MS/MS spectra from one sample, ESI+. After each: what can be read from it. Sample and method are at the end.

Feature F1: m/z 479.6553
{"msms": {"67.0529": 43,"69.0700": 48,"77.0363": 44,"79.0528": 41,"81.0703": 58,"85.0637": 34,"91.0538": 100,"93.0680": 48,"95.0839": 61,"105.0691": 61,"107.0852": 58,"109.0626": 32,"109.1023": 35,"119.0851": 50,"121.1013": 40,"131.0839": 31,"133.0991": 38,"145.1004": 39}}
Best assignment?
Small ions: 121.1013 C9H13+, 107.0852 C8H11+, 81.0703 C6H9+, 69.0700 C5H9+. Observed at 9.7 min.

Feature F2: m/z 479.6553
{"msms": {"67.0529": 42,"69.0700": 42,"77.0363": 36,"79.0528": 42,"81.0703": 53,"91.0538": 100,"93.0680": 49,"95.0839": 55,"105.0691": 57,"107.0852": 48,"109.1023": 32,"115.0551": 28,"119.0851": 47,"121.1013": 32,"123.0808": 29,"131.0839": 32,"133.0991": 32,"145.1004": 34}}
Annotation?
Small ions: 123.0808 C8H11O+, 121.1013 C9H13+, 107.0852 C8H11+, 81.0703 C6H9+, 69.0700 C5H9+. Observed at 9.7 min.

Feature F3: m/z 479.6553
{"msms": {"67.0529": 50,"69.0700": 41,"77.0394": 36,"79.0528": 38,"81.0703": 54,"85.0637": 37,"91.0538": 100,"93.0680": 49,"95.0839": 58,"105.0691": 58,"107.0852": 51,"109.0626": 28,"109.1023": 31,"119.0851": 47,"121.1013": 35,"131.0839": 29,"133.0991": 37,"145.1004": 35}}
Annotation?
Small ions: 121.1013 C9H13+, 107.0852 C8H11+, 81.0703 C6H9+, 69.0700 C5H9+. Observed at 9.7 min.

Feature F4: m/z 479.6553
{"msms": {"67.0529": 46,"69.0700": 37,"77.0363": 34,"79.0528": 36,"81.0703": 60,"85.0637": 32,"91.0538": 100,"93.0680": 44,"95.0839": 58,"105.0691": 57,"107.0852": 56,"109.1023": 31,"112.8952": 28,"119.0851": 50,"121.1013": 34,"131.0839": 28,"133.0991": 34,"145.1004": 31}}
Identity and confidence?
Small ions: 121.1013 C9H13+, 107.0852 C8H11+, 81.0703 C6H9+, 69.0700 C5H9+. Observed at 9.7 min.

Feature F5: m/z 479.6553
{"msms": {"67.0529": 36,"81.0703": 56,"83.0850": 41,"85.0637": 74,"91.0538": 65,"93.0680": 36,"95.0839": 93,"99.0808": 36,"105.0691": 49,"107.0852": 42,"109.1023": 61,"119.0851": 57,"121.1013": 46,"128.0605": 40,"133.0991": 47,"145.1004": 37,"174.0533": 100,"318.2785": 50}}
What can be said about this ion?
Small ions: 121.1013 C9H13+, 107.0852 C8H11+, 99.0808 C6H11O+, 81.0703 C6H9+. Observed at 9.7 min.

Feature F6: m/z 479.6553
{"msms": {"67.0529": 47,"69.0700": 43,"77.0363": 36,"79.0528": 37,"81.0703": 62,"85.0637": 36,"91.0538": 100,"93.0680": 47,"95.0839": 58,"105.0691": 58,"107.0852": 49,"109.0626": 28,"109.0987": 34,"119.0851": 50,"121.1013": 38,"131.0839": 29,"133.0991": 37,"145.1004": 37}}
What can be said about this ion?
Small ions: 121.1013 C9H13+, 107.0852 C8H11+, 81.0703 C6H9+, 69.0700 C5H9+. Observed at 9.7 min.

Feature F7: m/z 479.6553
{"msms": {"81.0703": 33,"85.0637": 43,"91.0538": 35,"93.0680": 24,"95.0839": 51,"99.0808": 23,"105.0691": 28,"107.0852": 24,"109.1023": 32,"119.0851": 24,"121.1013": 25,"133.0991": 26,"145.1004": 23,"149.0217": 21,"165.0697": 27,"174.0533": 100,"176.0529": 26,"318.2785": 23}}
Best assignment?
Small ions: 121.1013 C9H13+, 107.0852 C8H11+, 99.0808 C6H11O+, 81.0703 C6H9+. Observed at 9.7 min.

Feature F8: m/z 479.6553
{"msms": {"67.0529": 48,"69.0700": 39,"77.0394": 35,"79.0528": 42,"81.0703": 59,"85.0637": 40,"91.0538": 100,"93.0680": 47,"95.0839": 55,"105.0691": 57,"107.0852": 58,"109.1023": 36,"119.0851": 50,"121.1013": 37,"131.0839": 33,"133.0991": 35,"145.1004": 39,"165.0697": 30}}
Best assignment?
Small ions: 121.1013 C9H13+, 107.0852 C8H11+, 81.0703 C6H9+, 69.0700 C5H9+. Observed at 9.7 min.

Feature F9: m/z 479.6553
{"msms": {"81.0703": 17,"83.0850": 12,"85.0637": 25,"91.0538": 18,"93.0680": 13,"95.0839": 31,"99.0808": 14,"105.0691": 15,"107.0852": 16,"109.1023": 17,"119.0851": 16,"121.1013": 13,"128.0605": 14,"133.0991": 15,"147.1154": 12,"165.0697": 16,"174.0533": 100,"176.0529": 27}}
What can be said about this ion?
Small ions: 121.1013 C9H13+, 107.0852 C8H11+, 99.0808 C6H11O+, 81.0703 C6H9+. Observed at 9.7 min.

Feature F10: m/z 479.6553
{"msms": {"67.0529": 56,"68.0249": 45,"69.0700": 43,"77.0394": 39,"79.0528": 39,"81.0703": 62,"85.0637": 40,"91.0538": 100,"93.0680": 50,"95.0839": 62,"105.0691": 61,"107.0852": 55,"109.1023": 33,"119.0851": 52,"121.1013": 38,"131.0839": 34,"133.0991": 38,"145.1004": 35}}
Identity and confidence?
Small ions: 121.1013 C9H13+, 107.0852 C8H11+, 81.0703 C6H9+, 69.0700 C5H9+. Observed at 9.7 min.

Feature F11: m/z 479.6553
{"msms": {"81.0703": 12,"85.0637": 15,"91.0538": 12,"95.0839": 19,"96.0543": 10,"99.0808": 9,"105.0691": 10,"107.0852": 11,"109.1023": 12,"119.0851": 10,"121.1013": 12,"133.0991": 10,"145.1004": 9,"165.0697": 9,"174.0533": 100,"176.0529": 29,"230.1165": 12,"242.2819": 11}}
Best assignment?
Small ions: 121.1013 C9H13+, 107.0852 C8H11+, 99.0808 C6H11O+, 81.0703 C6H9+. Observed at 9.7 min.

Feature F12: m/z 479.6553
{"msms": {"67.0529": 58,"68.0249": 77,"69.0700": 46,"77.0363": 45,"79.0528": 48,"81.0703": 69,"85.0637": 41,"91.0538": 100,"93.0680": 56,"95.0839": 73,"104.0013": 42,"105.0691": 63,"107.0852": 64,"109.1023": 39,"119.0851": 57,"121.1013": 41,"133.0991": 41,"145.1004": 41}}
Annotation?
Small ions: 121.1013 C9H13+, 107.0852 C8H11+, 81.0703 C6H9+, 69.0700 C5H9+. Observed at 9.7 min.

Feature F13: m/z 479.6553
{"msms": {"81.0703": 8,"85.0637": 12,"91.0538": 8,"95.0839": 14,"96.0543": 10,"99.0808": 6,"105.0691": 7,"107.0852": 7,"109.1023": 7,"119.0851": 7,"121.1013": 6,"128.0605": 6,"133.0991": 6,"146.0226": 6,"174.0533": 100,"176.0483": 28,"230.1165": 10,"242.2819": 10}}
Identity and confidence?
Small ions: 121.1013 C9H13+, 107.0852 C8H11+, 99.0808 C6H11O+, 81.0703 C6H9+. Observed at 9.7 min.

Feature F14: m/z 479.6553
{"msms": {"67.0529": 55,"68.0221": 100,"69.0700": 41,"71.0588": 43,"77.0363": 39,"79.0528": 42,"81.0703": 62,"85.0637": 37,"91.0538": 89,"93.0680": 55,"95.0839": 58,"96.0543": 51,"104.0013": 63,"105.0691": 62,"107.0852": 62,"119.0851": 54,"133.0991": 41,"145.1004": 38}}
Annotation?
Small ions: 107.0852 C8H11+, 81.0703 C6H9+, 69.0700 C5H9+. Observed at 9.7 min.

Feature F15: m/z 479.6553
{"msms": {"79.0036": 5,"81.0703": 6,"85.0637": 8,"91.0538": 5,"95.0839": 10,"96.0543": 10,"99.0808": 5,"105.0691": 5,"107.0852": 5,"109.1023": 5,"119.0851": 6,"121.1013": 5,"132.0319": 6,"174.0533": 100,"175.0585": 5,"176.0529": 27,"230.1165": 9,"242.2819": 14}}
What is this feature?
Small ions: 107.0852 C8H11+, 81.0703 C6H9+. Observed at 9.7 min.

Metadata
Organism listed for the study: Water
Preparation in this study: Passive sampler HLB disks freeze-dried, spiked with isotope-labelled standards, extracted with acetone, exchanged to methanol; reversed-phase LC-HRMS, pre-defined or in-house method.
Method: in-house method, reversed-phase LC-HRMS
Material: river water passive sampler extract
